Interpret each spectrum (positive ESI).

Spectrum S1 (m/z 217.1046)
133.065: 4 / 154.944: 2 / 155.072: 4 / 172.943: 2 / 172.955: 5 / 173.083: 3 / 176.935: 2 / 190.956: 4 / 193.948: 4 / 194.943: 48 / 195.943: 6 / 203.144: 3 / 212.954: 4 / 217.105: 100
Reads as inorganic or metal-containing ion. This scan alone may not settle the call. tR 2.4 min.

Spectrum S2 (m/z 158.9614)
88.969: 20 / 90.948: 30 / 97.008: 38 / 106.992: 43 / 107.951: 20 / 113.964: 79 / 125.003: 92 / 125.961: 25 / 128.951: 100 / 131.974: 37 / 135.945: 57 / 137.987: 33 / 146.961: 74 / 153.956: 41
Reads as inorganic or metal-containing ion. tR 2.3 min.

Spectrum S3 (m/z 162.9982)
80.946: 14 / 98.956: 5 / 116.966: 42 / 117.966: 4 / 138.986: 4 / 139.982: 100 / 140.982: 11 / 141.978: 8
Reads as inorganic or metal-containing ion. tR 2.3 min.

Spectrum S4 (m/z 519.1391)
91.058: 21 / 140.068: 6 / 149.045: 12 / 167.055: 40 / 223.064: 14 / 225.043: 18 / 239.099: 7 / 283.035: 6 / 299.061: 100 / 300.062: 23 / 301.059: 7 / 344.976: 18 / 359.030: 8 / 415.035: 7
Reads as siloxane background ion. tR 2.4 min.

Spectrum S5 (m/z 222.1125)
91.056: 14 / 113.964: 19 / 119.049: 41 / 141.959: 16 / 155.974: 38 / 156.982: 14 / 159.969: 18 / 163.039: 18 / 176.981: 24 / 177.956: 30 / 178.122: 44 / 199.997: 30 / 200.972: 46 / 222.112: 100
Ion formula C12H16NO3+; adduct and structure open. tR 2.4 min.

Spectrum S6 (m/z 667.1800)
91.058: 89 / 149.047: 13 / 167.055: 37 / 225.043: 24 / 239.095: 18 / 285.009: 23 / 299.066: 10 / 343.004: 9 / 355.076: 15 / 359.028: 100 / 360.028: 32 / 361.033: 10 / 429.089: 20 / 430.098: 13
Reads as siloxane background ion. tR 2.3 min.

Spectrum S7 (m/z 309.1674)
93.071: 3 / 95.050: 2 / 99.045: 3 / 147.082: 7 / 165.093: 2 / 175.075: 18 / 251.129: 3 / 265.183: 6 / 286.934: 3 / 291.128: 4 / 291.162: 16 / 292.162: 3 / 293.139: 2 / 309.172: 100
Small ions: 95.050 C6H7O+. tR 2.3 min.

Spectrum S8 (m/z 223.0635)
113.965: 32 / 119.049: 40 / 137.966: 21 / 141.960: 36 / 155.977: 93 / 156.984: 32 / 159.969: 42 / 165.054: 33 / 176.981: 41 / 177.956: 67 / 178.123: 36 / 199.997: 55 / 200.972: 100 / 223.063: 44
Unknown. tR 2.3 min.

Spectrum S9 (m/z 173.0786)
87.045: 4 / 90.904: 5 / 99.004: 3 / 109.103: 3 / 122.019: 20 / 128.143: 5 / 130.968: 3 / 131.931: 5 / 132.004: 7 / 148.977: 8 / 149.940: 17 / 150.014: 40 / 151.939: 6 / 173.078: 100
Ion formula probably C6H14NaO4+. This spectrum alone may not be enough to confirm it. tR 2.3 min.

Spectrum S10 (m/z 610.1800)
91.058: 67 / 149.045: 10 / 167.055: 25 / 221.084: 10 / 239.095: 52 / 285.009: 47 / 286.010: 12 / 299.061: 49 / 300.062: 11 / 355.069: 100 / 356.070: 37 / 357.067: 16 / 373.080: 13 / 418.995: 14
Reads as siloxane background ion. tR 2.3 min.

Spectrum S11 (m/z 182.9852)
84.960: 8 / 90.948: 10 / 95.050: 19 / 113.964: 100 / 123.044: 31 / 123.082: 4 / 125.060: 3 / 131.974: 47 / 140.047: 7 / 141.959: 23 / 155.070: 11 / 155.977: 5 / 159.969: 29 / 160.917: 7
Likely iron adduct ion: FeC5H7N2O2+. tR 2.4 min.

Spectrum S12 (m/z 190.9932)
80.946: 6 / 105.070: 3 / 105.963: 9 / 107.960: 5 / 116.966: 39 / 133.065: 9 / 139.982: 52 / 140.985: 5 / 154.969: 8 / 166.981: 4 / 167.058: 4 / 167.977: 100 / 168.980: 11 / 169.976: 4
Reads as inorganic or metal-containing ion. tR 2.4 min.

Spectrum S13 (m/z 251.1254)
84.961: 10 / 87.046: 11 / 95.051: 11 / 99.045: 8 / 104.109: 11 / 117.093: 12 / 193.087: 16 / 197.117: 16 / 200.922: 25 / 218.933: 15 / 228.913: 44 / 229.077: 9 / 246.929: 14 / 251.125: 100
Ion formula C12H20NaO4+; adduct and structure open. This ion alone may not settle the call. tR 2.3 min.

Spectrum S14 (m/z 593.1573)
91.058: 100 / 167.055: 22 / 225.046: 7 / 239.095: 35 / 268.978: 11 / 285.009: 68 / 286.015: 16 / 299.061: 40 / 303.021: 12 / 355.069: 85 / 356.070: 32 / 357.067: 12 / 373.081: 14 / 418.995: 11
Reads as siloxane background ion. tR 2.4 min.

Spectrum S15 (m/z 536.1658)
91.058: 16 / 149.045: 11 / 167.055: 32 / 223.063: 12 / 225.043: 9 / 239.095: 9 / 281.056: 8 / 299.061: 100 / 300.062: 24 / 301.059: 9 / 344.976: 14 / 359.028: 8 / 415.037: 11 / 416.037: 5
Reads as siloxane background ion. tR 2.4 min.

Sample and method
Species named by the depositors: Homo sapiens
Mass spectrometer: Q Exactive
Preparation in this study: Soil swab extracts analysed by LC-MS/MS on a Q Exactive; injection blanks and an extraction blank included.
Material: soil beneath corpse left hip
Setting: pine forest
Time: 2 days since placement
Treatment: corpse decomposition
Health: pre rupture
Study: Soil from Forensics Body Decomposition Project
